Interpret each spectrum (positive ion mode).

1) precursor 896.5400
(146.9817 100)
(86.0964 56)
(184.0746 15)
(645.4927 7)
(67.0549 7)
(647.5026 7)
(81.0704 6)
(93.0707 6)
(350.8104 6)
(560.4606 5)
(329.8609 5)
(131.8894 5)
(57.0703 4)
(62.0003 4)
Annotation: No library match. Formula: undetermined. Fragments with one fitting formula: 93.0707 C7H9+, 86.0964 C5H12N+, 81.0704 C6H9+, 67.0549 C5H7+. It comes off at 6.9 min.

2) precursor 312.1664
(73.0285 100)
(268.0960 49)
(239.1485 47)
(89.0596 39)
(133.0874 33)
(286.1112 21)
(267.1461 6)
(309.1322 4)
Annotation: Ion C12H26NO8+, likely [M+NH4]+ of C12H22O8; structure open. Confidence 0.82. It comes off at 6.9 min.
Structure candidates for C12H22O8 [M+NH4]+, most likely first: O=COCCOCCOCCOCCOCCOC=O (in silico) 16%; O=C(O)CCOCCOCCOCCOCCC(=O)O 5%; none of these 79%
Peaks: 239.1485 C10H23O6+ (loss of C2H3NO2); 89.0596 C4H9O2+; 73.0285 C3H5O2+

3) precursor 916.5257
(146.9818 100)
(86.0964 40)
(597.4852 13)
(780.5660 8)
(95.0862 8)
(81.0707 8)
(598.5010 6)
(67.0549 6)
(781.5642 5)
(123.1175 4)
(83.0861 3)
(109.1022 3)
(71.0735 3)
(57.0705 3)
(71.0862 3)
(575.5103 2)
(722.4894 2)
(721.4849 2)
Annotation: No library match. Formula: undetermined. Fragments with one fitting formula: 95.0862 C7H11+, 86.0964 C5H12N+, 81.0707 C6H9+, 67.0549 C5H7+. It comes off at 6.9 min.

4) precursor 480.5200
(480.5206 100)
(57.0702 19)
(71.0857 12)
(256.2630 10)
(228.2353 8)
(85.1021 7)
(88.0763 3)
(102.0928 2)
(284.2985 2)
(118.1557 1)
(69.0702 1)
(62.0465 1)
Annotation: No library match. Formula: undetermined. Fragments with one fitting formula: 88.0763 C4H10NO+, 85.1021 C6H13+, 71.0857 C5H11+, 69.0702 C5H9+, 57.0702 C4H9+. It comes off at 6.9 min.

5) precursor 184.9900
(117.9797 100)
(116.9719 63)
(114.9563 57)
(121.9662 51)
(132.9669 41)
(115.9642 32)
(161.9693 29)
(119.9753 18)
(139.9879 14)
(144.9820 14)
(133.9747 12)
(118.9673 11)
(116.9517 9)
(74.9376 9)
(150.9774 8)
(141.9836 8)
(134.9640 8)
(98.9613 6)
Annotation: Reads as inorganic or metal-containing ion. Confidence 0.80. It comes off at 6.9 min.

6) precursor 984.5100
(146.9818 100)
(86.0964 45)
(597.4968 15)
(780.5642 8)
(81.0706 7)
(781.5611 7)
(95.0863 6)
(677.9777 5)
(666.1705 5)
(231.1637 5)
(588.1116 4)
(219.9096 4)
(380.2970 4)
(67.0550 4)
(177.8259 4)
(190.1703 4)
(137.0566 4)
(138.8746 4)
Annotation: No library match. Formula: undetermined. Fragments with one fitting formula: 95.0863 C7H11+, 86.0964 C5H12N+, 81.0706 C6H9+. Possible markers: 86.0964 (leucine or isoleucine immonium). It comes off at 6.9 min.

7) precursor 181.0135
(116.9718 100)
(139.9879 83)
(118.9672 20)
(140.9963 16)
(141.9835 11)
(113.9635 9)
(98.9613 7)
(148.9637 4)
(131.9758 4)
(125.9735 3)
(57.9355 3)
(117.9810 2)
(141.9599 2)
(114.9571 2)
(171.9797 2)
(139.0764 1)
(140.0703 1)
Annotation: Reads as inorganic or metal-containing ion. Confidence 0.80. It comes off at 7.1 min.

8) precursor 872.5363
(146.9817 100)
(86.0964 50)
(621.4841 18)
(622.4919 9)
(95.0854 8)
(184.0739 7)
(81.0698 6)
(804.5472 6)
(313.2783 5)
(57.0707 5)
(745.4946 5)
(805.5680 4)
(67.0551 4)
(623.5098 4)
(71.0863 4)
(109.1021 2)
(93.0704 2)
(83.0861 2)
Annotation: Tentative composition C47H80NNaO10P+. This ion alone may not settle the call. Confidence 0.54. It comes off at 7.1 min.
Peaks: 146.9817 C2H5NaO4P+; 95.0854 C7H11+; 86.0964 C5H12N+; 81.0698 C6H9+; 57.0707 C4H9+

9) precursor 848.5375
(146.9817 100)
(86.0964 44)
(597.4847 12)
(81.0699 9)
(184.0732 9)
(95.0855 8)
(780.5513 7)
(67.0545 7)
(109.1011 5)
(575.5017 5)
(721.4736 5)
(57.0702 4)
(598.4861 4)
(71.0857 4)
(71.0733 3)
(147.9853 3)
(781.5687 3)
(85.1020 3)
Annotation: Tentative composition C45H80NNaO10P+. This ion alone may not settle the call. Confidence 0.85. It comes off at 7.1 min.
Peaks: 146.9817 C2H5NaO4P+; 109.1011 C8H13+; 95.0855 C7H11+; 86.0964 C5H12N+; 81.0699 C6H9+; 67.0545 C5H7+; 57.0702 C4H9+

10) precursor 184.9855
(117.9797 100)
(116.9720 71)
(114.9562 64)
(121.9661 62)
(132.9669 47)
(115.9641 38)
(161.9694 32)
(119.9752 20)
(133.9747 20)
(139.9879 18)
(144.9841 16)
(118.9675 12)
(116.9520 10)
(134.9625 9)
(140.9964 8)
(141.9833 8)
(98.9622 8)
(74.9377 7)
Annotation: Reads as inorganic or metal-containing ion. Confidence 0.80. It comes off at 7.1 min.

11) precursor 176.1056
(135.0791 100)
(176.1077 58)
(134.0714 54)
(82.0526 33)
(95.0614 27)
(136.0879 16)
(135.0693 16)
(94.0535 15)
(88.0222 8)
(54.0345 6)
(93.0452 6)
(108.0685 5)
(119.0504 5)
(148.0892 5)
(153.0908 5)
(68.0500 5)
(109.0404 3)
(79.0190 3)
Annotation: Tentative composition C11H14NO+. A better scan would help confirm this. It comes off at 7.1 min.

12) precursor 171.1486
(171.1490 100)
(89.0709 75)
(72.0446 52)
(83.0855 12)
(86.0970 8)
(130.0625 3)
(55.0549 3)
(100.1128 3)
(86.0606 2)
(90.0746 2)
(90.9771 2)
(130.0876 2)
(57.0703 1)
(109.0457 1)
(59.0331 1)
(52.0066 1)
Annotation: Ion C9H19N2O+, likely [M+H]+ of C9H18N2O; structure open. Confidence 0.89. It comes off at 7.2 min.
Structure candidates for C9H18N2O [M+H]+, most likely first: 3-Cyclohexyl-1,1-dimethylurea, CN(C)C(=O)NC1CCCCC1 28%; none of these 72%
Peaks: 171.1490 C9H19N2O+ (precursor); 89.0709 C3H9N2O+ (loss of C6H10); 86.0970 C5H12N+ (loss of C4H7NO); 83.0855 C6H11+ (loss of C3H8N2O); 72.0446 C3H6NO+ (loss of C6H13N)

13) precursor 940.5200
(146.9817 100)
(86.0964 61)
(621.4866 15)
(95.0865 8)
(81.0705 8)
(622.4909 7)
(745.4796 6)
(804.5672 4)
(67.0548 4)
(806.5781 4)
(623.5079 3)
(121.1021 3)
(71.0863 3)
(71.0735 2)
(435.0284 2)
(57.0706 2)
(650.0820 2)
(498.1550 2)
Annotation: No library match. Formula: undetermined. Fragments with one fitting formula: 95.0865 C7H11+, 86.0964 C5H12N+, 81.0705 C6H9+. Possible markers: 86.0964 (leucine or isoleucine immonium). It comes off at 7.2 min.

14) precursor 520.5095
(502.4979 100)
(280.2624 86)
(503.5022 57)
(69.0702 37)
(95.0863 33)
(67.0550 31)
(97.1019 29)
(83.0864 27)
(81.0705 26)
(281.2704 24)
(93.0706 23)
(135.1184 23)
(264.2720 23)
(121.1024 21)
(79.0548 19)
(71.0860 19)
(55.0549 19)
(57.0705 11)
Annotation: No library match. Formula: undetermined. Precursor loses H2O to 502.4979. Fragments with one fitting formula: 97.1019 C7H13+, 95.0863 C7H11+, 93.0706 C7H9+, 83.0864 C6H11+, 81.0705 C6H9+, 79.0548 C6H7+, 71.0860 C5H11+, 69.0702 C5H9+, 67.0550 C5H7+, 57.0705 C4H9+, 55.0549 C4H7+. It comes off at 7.2 min.

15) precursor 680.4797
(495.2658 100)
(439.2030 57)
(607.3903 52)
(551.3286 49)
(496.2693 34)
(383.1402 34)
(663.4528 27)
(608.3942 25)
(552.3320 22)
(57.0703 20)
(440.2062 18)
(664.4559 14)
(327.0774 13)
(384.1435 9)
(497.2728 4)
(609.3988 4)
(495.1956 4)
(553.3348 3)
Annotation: [M+NH4]+ of C42H63O4P, probably Tris(2,4-di-tert-butylphenyl)phosphate, CC(C)(C)c1ccc(OP(=O)(Oc2ccc(C(C)(C)C)cc2C(C)(C)C)Oc2ccc(C(C)(C)C)cc2C(C)(C)C)c(C(C)(C)C)c1. Confidence 0.86. It comes off at 7.3 min.
Structure candidates for C42H63O4P [M+NH4]+, most likely first: Tris(2,4-di-tert-butylphenyl)phosphate, CC(C)(C)c1ccc(OP(=O)(Oc2ccc(C(C)(C)C)cc2C(C)(C)C)Oc2ccc(C(C)(C)C)cc2C(C)(C)C)c(C(C)(C)C)c1 86%; none of these 14%
Peaks: 663.4528 C42H64O4P+ (loss of NH3); 607.3903 C38H56O4P+ (loss of C4H11N); 551.3286 C34H48O4P+ (loss of C8H19N); 495.2658 C30H40O4P+ (loss of C12H27N); 439.2030 C26H32O4P+; 383.1402 C22H24O4P+; 327.0774 C18H16O4P+; 57.0703 C4H9+ from *C(C)(C)C

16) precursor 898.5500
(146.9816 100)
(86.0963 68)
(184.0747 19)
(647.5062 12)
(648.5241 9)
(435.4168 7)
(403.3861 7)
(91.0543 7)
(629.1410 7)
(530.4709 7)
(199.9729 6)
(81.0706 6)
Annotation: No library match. Formula: undetermined. Fragments with one fitting formula: 91.0543 C7H7+, 86.0963 C5H12N+, 81.0706 C6H9+. It comes off at 7.3 min.

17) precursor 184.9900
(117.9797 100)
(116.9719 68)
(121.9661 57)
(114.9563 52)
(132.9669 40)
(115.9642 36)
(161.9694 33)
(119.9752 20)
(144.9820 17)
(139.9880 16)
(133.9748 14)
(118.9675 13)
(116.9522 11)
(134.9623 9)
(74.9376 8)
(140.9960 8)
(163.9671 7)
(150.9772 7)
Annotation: Reads as inorganic or metal-containing ion. Confidence 0.80. It comes off at 7.3 min.

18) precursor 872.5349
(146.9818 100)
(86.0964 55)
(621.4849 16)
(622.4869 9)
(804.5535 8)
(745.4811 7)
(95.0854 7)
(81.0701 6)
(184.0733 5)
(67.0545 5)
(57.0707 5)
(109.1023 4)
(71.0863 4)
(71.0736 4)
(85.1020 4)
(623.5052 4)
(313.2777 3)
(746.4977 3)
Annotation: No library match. Formula: undetermined. Fragments with one fitting formula: 95.0854 C7H11+, 86.0964 C5H12N+, 81.0701 C6H9+, 67.0545 C5H7+. It comes off at 7.4 min.

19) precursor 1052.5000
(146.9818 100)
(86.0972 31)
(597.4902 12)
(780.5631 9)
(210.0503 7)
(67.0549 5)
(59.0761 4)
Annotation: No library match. Formula: undetermined. Fragments with one fitting formula: 86.0972 C5H12N+, 67.0549 C5H7+. Possible markers: 86.0972 (leucine or isoleucine immonium). It comes off at 7.5 min.

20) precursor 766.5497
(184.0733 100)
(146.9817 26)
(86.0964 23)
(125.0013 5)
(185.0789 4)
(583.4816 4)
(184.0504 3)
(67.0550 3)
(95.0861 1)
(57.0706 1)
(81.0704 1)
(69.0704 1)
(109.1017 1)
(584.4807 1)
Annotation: A weak lead: PS 34:0, C40H78NO10P, [M+H]+. What was isolated is the M+2 isotope of that ion. Confidence 0.59. It comes off at 7.5 min.

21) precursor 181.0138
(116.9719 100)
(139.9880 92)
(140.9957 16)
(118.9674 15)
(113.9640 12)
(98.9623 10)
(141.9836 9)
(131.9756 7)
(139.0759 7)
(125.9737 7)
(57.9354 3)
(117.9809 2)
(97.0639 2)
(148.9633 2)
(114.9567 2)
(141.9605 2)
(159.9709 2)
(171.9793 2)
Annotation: Reads as inorganic or metal-containing ion. Confidence 0.80. It comes off at 7.5 min.

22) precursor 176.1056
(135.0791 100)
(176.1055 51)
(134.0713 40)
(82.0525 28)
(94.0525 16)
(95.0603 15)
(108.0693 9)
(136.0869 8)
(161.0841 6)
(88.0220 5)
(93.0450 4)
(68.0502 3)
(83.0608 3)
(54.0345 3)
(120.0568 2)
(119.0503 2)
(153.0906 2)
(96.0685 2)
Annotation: Tentative composition C11H14NO+. A better scan would help confirm this. It comes off at 7.5 min.

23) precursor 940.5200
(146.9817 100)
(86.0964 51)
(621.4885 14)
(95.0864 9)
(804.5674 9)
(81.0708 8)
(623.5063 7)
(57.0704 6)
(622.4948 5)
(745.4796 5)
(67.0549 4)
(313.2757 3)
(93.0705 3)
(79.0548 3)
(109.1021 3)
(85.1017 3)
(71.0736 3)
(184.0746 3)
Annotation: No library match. Formula: undetermined. Fragments with one fitting formula: 95.0864 C7H11+, 86.0964 C5H12N+, 81.0708 C6H9+, 57.0704 C4H9+. It comes off at 7.6 min.

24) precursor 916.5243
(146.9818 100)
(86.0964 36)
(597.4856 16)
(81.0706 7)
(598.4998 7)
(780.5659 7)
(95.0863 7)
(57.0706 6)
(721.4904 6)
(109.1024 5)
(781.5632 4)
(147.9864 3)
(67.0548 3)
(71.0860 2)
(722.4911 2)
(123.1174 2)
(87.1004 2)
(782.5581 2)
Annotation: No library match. Formula: undetermined. Fragments with one fitting formula: 95.0863 C7H11+, 86.0964 C5H12N+, 81.0706 C6H9+, 57.0706 C4H9+. It comes off at 7.6 min.

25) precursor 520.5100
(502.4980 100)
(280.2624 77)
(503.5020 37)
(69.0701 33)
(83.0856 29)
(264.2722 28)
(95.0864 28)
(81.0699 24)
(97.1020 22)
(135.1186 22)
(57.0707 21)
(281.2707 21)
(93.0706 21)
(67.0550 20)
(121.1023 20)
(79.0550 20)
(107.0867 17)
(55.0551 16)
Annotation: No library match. Formula: undetermined. Precursor loses H2O to 502.4980. Fragments with one fitting formula: 97.1020 C7H13+, 95.0864 C7H11+, 93.0706 C7H9+, 83.0856 C6H11+, 81.0699 C6H9+, 79.0550 C6H7+, 69.0701 C5H9+, 67.0550 C5H7+, 57.0707 C4H9+, 55.0551 C4H7+. It comes off at 7.6 min.

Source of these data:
Sample origin: Homo sapiens
Acquired on: Q Exactive
Preparation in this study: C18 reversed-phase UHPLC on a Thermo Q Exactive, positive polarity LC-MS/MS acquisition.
Material: blood plasma
Method: C18 RP-UHPLC, positive mode, Q Exactive
Dataset: ONR HumanStudy
